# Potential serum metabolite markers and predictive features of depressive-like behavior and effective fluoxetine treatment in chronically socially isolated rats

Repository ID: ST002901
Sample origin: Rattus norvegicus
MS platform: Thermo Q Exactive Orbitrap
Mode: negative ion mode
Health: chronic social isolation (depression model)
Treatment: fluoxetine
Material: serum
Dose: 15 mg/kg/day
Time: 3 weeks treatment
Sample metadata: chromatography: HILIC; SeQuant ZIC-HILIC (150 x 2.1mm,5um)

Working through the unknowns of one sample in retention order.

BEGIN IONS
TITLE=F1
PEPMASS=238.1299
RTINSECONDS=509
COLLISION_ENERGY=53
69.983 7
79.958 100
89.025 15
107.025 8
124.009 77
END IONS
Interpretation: Unassigned.

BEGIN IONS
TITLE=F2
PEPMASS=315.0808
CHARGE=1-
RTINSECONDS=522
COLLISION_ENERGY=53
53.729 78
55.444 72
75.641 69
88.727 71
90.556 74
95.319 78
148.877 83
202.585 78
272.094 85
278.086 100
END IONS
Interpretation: Best ion formula, uncertain: C8H11N8O6-. This scan alone may not settle the call. Much of the strong signal is not assigned to this ion.

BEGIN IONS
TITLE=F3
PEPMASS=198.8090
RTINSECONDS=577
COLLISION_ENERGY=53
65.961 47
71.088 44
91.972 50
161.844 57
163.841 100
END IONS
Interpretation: Likely inorganic or metal-containing ion.

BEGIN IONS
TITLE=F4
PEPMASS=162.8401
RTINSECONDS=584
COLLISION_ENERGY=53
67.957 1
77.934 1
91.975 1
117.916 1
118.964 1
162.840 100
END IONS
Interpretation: Likely inorganic or metal-containing ion.

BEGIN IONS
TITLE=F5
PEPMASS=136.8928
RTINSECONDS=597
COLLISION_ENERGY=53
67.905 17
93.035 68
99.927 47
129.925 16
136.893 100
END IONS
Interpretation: Likely inorganic or metal-containing ion.

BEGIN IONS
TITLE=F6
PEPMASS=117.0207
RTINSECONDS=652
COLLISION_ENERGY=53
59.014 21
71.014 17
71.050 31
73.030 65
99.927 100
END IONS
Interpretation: Unassigned. The spectrum may be mixed.

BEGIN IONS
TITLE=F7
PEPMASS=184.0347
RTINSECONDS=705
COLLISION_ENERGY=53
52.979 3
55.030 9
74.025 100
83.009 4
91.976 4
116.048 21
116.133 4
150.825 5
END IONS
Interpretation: Unknown.

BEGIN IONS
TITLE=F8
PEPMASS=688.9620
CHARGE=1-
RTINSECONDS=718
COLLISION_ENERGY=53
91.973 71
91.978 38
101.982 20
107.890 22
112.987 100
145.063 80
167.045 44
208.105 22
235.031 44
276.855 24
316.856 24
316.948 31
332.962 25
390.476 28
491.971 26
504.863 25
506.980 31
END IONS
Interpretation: Likely inorganic or metal-containing ion.
